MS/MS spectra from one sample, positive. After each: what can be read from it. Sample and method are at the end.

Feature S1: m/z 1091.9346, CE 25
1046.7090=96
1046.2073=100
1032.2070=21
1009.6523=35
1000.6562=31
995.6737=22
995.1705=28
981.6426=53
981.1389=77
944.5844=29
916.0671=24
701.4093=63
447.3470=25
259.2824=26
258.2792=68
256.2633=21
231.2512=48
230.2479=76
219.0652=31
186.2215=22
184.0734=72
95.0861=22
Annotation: By mass alone: 95.0861 C7H11+. No confident formula. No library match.

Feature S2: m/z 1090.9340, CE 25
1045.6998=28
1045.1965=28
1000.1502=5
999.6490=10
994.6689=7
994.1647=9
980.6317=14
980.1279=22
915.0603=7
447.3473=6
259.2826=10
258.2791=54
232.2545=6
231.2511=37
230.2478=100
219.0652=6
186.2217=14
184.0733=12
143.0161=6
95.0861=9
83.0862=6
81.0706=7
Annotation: By mass alone: 95.0861 C7H11+, 83.0862 C6H11+, 81.0706 C6H9+. No confident formula. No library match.

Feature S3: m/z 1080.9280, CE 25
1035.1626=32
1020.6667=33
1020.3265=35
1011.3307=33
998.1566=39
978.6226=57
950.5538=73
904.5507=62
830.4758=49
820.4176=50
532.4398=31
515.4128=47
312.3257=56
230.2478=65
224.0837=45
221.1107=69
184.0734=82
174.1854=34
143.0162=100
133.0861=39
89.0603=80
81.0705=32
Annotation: By mass alone: 89.0603 C4H9O2+, 81.0705 C6H9+. No confident formula. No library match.

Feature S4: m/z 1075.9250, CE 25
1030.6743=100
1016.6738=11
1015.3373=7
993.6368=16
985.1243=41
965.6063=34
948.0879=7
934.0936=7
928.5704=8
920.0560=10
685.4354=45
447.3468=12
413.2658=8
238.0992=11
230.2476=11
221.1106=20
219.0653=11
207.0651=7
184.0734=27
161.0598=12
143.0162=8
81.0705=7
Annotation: By mass alone: 81.0705 C6H9+. No confident formula. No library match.

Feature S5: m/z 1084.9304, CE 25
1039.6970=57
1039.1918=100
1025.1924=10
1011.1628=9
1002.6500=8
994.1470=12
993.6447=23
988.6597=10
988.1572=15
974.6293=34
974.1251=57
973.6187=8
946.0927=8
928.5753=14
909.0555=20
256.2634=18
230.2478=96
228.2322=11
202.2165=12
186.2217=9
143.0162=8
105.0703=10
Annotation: By mass alone: 105.0703 C8H9+. No confident formula. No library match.

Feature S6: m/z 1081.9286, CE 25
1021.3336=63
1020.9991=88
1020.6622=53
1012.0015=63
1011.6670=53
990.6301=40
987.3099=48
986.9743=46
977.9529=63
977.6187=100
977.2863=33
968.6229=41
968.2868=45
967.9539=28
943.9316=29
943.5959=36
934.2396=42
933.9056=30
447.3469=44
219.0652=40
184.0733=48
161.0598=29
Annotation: No confident formula. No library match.

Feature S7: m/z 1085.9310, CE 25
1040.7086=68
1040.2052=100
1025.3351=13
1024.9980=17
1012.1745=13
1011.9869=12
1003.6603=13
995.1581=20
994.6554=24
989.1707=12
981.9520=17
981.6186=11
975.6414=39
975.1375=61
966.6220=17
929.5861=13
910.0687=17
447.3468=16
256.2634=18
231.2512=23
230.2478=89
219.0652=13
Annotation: No confident formula. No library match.

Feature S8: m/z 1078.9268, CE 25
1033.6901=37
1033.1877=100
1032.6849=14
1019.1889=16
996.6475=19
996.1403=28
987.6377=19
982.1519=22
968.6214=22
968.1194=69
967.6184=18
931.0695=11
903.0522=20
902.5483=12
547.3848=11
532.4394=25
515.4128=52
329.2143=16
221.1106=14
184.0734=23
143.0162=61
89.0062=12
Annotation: No confident formula. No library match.

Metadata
Organism: Mus musculus
Instrument: Thermo Q Exactive Plus Orbitrap
Time: 12 weeks
Treatment: vehicle (PBS)
Material: liver
Sample: sample source: Liver; condition: PBS
Project: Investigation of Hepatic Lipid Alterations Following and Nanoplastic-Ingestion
